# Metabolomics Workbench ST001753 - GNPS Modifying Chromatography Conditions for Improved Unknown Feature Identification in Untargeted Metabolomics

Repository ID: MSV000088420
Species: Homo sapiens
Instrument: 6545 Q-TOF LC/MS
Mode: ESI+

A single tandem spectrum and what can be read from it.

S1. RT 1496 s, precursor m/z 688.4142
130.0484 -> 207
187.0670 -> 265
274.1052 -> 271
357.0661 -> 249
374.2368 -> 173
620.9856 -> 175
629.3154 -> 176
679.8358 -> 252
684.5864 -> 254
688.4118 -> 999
Formula: undetermined. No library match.
